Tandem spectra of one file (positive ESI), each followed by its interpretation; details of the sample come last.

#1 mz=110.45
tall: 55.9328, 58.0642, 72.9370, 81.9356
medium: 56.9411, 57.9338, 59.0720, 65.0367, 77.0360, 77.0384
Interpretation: Unassigned. Retention time: 13.3 min.

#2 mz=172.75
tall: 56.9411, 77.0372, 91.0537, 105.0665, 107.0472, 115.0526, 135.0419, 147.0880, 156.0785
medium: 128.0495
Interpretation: No annotation. Retention time: 13.3 min.

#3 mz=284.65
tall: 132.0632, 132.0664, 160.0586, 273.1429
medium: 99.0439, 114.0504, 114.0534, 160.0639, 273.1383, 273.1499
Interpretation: No annotation. Retention time: 13.3 min.

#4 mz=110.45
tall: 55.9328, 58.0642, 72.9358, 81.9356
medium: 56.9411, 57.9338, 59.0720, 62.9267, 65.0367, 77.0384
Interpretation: Unassigned. Retention time: 13.3 min.

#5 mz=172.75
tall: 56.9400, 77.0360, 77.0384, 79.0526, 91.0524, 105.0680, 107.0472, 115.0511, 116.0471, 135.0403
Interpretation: No confident match or formula. Retention time: 13.3 min.

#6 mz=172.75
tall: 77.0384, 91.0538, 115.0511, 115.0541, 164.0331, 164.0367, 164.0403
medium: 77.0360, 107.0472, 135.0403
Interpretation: Not annotated. Retention time: 13.3 min.

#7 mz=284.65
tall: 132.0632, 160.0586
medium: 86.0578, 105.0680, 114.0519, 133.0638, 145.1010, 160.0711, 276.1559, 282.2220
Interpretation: Not annotated. Retention time: 13.3 min.

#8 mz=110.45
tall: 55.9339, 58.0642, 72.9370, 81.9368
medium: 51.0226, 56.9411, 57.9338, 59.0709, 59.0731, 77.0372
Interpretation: Unassigned. Retention time: 13.3 min.

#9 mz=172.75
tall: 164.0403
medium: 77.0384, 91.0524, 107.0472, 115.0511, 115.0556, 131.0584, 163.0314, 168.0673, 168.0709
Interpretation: Not annotated. Retention time: 13.3 min.

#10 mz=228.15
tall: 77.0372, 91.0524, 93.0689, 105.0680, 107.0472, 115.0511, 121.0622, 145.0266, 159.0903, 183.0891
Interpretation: No confident match or formula. Retention time: 13.3 min.

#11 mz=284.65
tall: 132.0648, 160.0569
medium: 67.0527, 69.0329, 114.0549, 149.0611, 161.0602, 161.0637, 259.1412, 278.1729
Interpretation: No confident match or formula. Retention time: 13.3 min.

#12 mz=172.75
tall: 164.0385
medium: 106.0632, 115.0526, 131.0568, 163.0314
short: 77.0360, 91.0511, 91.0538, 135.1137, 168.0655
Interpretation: Unknown. Retention time: 13.3 min.

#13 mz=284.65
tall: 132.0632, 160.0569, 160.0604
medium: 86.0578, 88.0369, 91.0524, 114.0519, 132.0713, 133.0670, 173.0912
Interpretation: Unassigned. Retention time: 13.3 min.

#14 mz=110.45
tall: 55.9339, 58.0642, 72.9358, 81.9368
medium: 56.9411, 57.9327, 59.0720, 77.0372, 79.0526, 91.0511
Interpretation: Not annotated. Retention time: 13.3 min.

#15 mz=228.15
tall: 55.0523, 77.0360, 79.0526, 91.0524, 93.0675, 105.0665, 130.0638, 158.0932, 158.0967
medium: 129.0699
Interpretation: Fragments with one fitting formula: 158.0967 C11H12N+, 129.0699 C10H9+. Retention time: 13.3 min.

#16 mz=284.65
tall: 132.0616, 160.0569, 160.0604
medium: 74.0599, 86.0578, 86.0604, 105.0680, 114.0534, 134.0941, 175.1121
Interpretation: Fragments with one fitting formula: 74.0599 C3H8NO+. Retention time: 13.3 min.

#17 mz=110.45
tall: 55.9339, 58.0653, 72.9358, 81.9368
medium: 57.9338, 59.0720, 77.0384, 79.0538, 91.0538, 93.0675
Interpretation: Not annotated. Retention time: 13.3 min.

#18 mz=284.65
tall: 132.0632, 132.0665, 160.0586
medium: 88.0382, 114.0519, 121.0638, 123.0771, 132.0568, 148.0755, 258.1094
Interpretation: No confident match or formula. Retention time: 13.3 min.

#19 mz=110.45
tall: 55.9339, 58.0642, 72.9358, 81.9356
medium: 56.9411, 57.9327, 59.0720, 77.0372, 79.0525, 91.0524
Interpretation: No annotation. Retention time: 13.3 min.

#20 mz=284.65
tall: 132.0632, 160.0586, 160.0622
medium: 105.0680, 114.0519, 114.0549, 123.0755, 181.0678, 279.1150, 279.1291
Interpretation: No annotation. Retention time: 13.3 min.

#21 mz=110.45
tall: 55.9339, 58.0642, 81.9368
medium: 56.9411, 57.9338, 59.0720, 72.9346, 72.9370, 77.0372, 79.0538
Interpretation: Not annotated. Retention time: 13.3 min.

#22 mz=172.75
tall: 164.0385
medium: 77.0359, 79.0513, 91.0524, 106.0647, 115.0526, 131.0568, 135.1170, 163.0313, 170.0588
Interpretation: No confident match or formula. Retention time: 13.3 min.

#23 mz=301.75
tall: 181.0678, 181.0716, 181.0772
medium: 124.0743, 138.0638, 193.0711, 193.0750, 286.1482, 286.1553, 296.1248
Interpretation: Unknown. Retention time: 13.3 min.

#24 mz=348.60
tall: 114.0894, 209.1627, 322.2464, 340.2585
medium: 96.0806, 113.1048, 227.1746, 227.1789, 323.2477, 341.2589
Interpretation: Fragments with one fitting formula: 96.0806 C6H10N+. Retention time: 13.4 min.

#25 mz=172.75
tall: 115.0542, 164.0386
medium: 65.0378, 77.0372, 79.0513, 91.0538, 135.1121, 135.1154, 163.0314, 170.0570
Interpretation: No confident match or formula. Retention time: 13.4 min.

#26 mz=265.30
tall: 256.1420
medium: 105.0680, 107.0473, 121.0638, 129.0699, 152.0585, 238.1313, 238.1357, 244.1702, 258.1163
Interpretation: Not annotated. Retention time: 13.4 min.

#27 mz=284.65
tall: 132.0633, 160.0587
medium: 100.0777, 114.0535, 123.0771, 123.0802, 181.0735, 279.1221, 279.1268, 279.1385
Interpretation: Unassigned. Retention time: 13.4 min.

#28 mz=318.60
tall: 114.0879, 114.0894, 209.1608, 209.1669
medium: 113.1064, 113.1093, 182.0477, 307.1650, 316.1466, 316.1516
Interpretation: No confident match or formula. Retention time: 13.4 min.

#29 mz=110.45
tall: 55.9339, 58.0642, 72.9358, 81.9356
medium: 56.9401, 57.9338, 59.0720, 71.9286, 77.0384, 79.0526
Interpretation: Not annotated. Retention time: 13.4 min.

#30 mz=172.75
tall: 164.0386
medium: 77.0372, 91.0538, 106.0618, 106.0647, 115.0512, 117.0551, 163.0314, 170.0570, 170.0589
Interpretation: No confident match or formula. Retention time: 13.4 min.

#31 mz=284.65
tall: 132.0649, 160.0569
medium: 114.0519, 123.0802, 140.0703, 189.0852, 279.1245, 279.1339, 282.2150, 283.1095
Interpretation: Unknown. Retention time: 13.4 min.

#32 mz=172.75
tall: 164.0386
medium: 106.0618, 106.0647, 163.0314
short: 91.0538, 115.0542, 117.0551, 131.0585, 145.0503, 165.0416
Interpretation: Unassigned. Retention time: 13.4 min.

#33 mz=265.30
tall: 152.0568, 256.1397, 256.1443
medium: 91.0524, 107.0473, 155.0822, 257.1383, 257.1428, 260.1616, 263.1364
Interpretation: Not annotated. Retention time: 13.4 min.

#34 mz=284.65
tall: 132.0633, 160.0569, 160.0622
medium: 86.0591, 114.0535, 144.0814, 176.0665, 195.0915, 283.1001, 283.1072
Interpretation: Unknown. Retention time: 13.4 min.

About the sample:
Study organism: Water
Study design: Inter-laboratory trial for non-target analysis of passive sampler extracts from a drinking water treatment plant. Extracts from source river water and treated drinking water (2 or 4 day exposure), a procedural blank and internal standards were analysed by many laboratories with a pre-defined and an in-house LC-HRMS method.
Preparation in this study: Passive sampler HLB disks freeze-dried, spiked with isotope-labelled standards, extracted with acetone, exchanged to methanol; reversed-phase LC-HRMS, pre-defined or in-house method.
Method: in-house method, reversed-phase LC-HRMS
Material: river water passive sampler extract
Accession: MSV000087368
